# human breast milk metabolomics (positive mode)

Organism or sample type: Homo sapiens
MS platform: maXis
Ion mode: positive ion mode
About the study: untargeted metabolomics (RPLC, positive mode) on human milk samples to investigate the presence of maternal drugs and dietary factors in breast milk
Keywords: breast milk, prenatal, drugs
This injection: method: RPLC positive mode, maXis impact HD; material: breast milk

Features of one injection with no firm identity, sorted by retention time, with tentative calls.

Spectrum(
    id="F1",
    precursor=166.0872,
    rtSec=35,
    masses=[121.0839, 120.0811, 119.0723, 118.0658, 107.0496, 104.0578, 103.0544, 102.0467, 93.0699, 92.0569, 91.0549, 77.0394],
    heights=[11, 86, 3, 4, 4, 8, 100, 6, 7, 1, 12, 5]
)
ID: Mass differences fit CH2O2 to 120.0811, C2H5NO2 to 91.0549. Peaks explained: 120.0811 C8H10N+, 103.0544 C8H7+, 93.0699 C7H9+, 91.0549 C7H7+. [M+H]+ of C9H11NO2; best candidate, uncertain: Phenylalanine, NC(Cc1ccccc1)C(=O)O. (p = 0.68).
Chance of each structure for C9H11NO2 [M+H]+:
- Phenylalanine, NC(Cc1ccccc1)C(=O)O: 0.68
- something else: 0.32

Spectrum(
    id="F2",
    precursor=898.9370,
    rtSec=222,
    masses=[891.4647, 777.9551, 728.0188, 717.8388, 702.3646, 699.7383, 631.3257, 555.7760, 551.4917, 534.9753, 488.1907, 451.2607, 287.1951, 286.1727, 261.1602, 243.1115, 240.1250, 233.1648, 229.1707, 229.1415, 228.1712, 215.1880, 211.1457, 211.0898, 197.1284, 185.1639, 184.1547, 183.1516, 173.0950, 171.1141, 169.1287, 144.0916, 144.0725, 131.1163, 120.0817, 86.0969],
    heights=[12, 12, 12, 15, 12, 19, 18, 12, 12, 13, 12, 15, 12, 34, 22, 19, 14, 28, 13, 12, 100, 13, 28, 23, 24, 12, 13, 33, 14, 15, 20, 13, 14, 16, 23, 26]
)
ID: Small ions: 120.0817 C8H10N+, 86.0969 C5H12N+. Possible markers: 120.0817 (phenylalanine immonium), 86.0969 (leucine or isoleucine immonium).

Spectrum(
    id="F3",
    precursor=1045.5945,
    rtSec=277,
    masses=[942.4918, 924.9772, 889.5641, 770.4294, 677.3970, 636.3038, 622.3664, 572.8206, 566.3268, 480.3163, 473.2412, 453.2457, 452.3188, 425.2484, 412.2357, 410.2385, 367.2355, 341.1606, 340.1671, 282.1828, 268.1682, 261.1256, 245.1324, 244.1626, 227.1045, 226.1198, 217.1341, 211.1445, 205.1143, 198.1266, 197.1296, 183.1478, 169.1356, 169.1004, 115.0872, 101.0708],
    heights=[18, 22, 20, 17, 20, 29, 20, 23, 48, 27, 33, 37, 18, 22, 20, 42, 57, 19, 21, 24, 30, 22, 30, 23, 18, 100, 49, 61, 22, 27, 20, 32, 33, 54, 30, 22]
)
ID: Small ions: 169.1356 C9H17N2O+, 115.0872 C5H11N2O+, 101.0708 C4H9N2O+.

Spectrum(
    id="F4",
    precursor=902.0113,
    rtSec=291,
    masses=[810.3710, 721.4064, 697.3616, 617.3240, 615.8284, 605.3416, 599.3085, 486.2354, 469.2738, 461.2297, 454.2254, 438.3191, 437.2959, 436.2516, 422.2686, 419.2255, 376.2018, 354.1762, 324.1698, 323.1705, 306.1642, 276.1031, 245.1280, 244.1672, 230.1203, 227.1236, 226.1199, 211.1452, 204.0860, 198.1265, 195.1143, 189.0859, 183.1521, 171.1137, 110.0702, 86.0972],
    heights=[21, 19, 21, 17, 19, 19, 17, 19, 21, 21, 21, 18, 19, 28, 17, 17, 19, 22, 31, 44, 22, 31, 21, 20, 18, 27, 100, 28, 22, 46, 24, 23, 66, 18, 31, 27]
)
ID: Small ions: 86.0972 C5H12N+. Possible markers: 86.0972 (leucine or isoleucine immonium).

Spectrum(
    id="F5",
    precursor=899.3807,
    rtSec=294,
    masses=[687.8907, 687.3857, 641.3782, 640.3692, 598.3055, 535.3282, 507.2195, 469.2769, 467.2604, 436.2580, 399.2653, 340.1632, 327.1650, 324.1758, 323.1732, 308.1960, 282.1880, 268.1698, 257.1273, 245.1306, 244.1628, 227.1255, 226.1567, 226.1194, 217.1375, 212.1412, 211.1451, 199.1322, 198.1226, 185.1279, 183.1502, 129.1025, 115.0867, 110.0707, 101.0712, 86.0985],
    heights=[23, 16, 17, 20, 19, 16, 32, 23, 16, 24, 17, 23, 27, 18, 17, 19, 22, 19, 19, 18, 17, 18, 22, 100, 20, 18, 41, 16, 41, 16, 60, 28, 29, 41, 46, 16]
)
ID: Small ions: 115.0867 C5H11N2O+, 101.0712 C4H9N2O+.

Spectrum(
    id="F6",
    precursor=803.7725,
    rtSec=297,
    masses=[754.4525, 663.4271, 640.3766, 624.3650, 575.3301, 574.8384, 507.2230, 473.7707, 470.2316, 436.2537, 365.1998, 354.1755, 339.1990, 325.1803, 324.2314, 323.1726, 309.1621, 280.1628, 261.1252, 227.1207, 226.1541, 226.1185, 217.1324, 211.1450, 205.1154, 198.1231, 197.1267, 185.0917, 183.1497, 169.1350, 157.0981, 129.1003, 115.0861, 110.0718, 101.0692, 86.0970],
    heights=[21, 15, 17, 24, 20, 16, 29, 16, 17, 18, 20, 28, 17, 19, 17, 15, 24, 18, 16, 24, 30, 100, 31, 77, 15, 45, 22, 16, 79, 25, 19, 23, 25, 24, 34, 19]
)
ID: Small ions: 115.0861 C5H11N2O+, 86.0970 C5H12N+. Possible markers: 86.0970 (leucine or isoleucine immonium).

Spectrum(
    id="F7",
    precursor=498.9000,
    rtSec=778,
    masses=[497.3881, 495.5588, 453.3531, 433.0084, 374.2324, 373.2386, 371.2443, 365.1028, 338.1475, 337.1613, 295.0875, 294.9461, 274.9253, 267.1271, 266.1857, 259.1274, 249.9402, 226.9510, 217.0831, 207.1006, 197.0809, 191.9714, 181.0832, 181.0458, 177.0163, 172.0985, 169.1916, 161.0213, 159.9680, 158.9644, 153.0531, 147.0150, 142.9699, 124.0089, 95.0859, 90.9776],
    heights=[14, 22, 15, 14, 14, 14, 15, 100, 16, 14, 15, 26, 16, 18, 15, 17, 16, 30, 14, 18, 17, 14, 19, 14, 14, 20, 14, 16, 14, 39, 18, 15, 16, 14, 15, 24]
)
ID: Small ions: 95.0859 C7H11+.

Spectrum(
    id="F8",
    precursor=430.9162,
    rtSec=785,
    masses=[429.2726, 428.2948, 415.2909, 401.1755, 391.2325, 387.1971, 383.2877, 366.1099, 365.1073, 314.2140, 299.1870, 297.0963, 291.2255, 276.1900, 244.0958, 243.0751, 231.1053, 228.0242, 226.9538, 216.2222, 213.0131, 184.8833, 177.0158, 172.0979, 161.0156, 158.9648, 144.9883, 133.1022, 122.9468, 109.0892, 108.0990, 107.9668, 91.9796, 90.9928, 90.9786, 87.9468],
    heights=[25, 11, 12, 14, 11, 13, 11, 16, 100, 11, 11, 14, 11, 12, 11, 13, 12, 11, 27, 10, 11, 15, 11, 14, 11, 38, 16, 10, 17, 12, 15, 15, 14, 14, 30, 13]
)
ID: Small ions: 133.1022 C10H13+.
